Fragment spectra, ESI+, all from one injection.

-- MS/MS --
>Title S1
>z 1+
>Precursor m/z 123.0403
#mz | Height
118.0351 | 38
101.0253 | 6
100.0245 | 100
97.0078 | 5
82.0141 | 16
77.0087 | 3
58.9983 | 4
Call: Likely magnesium adduct ion: MgC4H7N2O+. (p = 0.89). Observed at 14 s.

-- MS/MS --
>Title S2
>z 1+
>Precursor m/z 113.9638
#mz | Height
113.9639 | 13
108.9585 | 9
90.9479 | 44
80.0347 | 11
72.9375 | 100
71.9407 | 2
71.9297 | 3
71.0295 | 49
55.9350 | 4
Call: Likely iron adduct ion: FeC2H4NO+. (p = 0.97). Observed at 14 s.

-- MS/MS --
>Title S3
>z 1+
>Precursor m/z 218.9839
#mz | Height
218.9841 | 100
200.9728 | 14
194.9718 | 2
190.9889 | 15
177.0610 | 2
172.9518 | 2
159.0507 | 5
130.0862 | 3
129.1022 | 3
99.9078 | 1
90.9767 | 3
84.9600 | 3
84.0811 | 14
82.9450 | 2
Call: Tentative composition C7H4N2NaO3S+. This spectrum alone may not be enough to confirm it. Observed at 14 s.

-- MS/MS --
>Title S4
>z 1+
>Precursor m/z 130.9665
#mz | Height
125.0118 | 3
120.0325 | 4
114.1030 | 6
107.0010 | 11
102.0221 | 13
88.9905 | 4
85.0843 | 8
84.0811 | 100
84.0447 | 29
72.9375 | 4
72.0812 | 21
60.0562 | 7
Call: Likely iron adduct ion: FeC2H5NO2+. A better scan would help confirm this. (p = 0.95). Observed at 15 s.

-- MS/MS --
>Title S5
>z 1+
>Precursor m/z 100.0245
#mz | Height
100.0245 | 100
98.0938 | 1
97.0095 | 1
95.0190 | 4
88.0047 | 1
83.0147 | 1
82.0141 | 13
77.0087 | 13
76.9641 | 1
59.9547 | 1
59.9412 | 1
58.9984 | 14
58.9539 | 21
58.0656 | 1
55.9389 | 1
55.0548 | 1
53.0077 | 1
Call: Likely magnesium adduct ion: MgC2H6NO2+. (p = 0.74). Observed at 15 s.

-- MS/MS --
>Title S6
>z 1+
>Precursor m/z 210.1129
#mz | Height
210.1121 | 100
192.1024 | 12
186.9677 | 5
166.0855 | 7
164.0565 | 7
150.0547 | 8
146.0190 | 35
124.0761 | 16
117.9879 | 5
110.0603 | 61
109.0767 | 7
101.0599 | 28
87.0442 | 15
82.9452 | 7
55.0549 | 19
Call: Ion C11H16NO3+, likely [M+H]+ of C11H15NO3; structure open. (p = 0.78). Observed at 17 s.
Peak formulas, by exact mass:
m/z 55.0549 C4H7+
m/z 87.0442 C4H7O2+
m/z 101.0599 C5H9O2+
m/z 110.0603 C6H8NO+
m/z 124.0761 C7H10NO+ loss of C4H6O2
m/z 150.0547 C8H8NO2+ loss of C3H8O
m/z 166.0855 C9H12NO2+ loss of C2H4O
m/z 192.1024 C11H14NO2+ loss of H2O
m/z 210.1121 C11H16NO3+ precursor

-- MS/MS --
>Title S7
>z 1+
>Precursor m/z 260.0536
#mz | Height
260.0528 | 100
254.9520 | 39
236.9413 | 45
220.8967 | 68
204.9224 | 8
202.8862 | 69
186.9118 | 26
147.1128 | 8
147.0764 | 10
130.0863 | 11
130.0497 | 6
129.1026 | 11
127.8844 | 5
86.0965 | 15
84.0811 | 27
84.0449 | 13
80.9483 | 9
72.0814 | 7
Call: Small ions: 130.0497 C5H8NO3+, 84.0449 C4H6NO+. Often a marker: 84.0449 (glutamate or glutamine fragment); isomers are possible. No confident formula. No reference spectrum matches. Observed at 18 s.

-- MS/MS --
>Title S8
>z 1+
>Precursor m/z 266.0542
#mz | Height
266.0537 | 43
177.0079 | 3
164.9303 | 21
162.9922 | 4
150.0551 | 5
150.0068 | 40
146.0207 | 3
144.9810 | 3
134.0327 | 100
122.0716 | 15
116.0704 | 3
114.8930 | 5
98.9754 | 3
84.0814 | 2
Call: [M+K]+ of C9H13N3O4; best candidate, uncertain: Deoxycytidine, N=c1ccn(C2CC(O)C(CO)O2)c(O)n1. A better scan would help confirm this. (p = 0.55). Observed at 18 s.
Peak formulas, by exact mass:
m/z 122.0716 C6H8N3+
m/z 150.0068 C4H5KN3O+
m/z 150.0551 C8H8NO2+
m/z 266.0537 C9H13KN3O4+ precursor
Candidates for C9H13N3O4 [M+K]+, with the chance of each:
Deoxycytidine, N=c1ccn(C2CC(O)C(CO)O2)c(O)n1 55%
none of these 45%

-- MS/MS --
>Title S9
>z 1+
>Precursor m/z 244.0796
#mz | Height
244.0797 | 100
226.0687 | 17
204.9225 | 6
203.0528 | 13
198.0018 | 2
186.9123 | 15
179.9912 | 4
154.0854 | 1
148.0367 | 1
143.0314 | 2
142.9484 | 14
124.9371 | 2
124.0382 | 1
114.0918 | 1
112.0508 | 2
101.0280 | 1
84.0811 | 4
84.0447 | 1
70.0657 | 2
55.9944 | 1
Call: Ion C8H15NNaO6+, likely [M+Na]+ of C8H15NO6; structure open. Observed at 18 s.

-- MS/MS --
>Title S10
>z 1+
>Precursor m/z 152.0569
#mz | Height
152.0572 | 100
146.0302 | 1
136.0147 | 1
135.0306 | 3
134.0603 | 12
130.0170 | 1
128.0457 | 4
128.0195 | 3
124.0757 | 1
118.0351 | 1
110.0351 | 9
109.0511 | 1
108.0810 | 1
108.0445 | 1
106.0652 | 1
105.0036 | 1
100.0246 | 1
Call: The ion is C5H6N5O+. Observed at 19 s.

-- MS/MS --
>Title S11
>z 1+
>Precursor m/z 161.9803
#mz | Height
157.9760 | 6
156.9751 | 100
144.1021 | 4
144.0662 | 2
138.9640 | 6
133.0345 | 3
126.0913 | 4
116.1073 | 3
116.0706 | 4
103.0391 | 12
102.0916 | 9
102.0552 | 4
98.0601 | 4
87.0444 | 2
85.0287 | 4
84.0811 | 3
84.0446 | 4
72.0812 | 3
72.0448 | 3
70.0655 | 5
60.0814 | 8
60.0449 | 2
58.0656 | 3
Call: No confident formula. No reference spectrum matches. Observed at 19 s.

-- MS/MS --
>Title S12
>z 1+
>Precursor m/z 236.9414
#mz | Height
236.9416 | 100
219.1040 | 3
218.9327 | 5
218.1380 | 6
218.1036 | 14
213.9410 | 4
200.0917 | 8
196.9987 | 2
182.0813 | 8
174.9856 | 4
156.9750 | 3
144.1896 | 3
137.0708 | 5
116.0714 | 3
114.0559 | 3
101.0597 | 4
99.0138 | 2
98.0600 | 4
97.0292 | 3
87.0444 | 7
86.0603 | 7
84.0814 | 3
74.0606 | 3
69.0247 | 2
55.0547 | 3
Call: Reads as inorganic or metal-containing ion. A better scan would help confirm this. (p = 0.78). Observed at 19 s.

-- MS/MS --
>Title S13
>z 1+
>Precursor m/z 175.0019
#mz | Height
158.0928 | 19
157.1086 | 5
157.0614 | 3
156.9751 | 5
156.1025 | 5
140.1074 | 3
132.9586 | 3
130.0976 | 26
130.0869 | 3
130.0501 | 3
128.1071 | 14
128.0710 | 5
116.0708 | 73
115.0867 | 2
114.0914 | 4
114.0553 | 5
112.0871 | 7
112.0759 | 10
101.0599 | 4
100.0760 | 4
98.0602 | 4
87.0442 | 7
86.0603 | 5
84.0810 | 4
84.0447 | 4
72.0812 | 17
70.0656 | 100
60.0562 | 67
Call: No confident formula. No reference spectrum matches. Observed at 19 s.

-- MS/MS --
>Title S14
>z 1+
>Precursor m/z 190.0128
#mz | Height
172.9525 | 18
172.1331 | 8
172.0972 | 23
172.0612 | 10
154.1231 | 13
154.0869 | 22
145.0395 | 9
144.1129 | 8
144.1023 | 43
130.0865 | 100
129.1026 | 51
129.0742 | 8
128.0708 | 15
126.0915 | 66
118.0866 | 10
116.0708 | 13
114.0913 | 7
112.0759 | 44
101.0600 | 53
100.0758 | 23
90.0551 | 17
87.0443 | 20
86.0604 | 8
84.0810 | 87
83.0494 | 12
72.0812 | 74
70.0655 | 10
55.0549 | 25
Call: No confident formula. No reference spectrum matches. Observed at 20 s.

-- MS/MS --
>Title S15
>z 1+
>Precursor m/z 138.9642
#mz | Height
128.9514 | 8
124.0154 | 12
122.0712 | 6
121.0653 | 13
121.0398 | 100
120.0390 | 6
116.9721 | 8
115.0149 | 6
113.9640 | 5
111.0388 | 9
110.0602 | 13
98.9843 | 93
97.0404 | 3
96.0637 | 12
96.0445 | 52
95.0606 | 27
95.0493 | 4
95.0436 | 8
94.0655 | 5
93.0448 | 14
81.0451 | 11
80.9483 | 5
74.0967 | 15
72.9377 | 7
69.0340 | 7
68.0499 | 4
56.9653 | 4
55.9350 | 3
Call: No confident formula. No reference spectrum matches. Observed at 20 s.

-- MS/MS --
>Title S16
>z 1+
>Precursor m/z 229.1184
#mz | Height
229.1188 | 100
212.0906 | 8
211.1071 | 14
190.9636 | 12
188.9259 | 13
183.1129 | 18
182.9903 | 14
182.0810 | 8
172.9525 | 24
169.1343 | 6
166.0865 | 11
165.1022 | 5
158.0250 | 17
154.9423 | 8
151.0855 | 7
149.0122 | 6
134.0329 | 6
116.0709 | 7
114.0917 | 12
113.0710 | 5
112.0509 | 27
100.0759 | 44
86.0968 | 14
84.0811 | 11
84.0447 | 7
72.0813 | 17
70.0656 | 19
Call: Ion C10H17N2O4+, likely [M+H]+ of C10H16N2O4; structure open. Likely class: Carboxylic acids and derivatives. (p = 0.81). Observed at 20 s.
Peak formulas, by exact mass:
m/z 70.0656 C4H8N+
m/z 72.0813 C4H10N+
m/z 84.0447 C4H6NO+
m/z 84.0811 C5H10N+
m/z 86.0968 C5H12N+
m/z 100.0759 C5H10NO+
m/z 113.0710 C5H9N2O+
m/z 114.0917 C6H12NO+
m/z 116.0709 C5H10NO2+
m/z 165.1022 C9H13N2O+ loss of CH2O2 + H2O
m/z 166.0865 C9H12NO2+ loss of CH5NO2
m/z 182.0810 C9H12NO3+ loss of CH5NO
m/z 183.1129 C9H15N2O2+ loss of CH2O2
m/z 211.1071 C10H15N2O3+ loss of H2O
m/z 229.1188 C10H17N2O4+ precursor

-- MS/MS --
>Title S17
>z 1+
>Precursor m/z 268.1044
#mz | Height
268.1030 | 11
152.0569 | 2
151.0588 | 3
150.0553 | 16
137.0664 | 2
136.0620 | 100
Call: [M+H]+ of C10H13N5O4, probably Adenosine, Nc1ncnc2c1ncn2C1OC(CO)C(O)C1O. Likely class: Purine nucleosides. (p = 0.76). Observed at 22 s.
Peak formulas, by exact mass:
m/z 136.0620 C5H6N5+ protonated adenine
m/z 150.0553 C8H8NO2+
m/z 268.1030 C10H14N5O4+ precursor
Candidates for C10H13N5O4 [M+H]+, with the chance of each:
Adenosine, Nc1ncnc2c1ncn2C1OC(CO)C(O)C1O 76%
none of these 24%

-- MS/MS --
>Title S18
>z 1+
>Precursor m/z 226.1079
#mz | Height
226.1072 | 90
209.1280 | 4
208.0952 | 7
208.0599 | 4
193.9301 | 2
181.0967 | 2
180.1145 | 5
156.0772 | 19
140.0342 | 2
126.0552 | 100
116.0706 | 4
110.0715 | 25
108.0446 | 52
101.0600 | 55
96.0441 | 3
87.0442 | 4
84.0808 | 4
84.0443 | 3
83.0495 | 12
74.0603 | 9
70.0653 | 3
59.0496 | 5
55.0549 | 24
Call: Tentative composition C11H16NO4+. (p = 0.89). Observed at 22 s.
Peak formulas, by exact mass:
m/z 55.0549 C4H7+
m/z 59.0496 C3H7O+
m/z 74.0603 C3H8NO+
m/z 83.0495 C5H7O+
m/z 87.0442 C4H7O2+
m/z 101.0600 C5H9O2+
m/z 108.0446 C6H6NO+
m/z 116.0706 C5H10NO2+
m/z 126.0552 C6H8NO2+
m/z 226.1072 C11H16NO4+ precursor

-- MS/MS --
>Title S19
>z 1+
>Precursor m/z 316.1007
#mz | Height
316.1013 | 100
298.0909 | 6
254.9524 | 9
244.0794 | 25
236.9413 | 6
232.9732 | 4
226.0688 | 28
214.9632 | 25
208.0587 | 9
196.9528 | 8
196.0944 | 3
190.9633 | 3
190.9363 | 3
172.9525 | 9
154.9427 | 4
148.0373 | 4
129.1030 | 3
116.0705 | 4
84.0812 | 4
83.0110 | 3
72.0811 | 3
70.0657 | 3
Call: [M+Na]+ of C11H19NO8; best candidate, uncertain: N-Acetylmuramic Acid, CC(=O)NC1C(O)OC(CO)C(O)C1OC(C)C(=O)O. Likely class: Organooxygen compounds. (p = 0.58). Observed at 22 s.
Peak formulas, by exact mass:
m/z 70.0657 C4H8N+
m/z 72.0811 C4H10N+
m/z 83.0110 C2H4NaO2+
m/z 84.0812 C5H10N+
m/z 116.0705 C5H10NO2+
m/z 148.0373 C6H7NNaO2+
m/z 196.0944 C8H15NNaO3+
m/z 208.0587 C8H11NNaO4+
m/z 226.0688 C8H13NNaO5+ loss of C3H6O3
m/z 244.0794 C8H15NNaO6+ loss of C3H4O2
m/z 298.0909 C11H17NNaO7+ loss of H2O
m/z 316.1013 C11H19NNaO8+ precursor
Candidates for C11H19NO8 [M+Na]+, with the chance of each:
N-Acetylmuramic Acid, CC(=O)NC1C(O)OC(CO)C(O)C1OC(C)C(=O)O 76%
CC(=O)NC1C(O)OC(CO)C(O)C1OCCC(=O)O 4%
CC(=O)NC(C=O)C(OCCC(=O)O)C(O)C(O)CO 3%
none of these 17%

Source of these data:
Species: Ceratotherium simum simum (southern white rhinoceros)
Instrument: Q Exactive
Study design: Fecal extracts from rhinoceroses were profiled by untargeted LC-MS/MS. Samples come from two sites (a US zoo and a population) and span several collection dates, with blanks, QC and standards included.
Sample metadata: sex: female; health: healthy; setting: zoo; latitude and longitude as deposited: 32.88 N, 117.23 W; extract: methanol-water (1:1); material: feces; method: C18 reverse phase, positive ESI, Q Exactive
Project: SD Zoo - Rhino fecal samples 2019
Tags: Rhino, fecal
Accession: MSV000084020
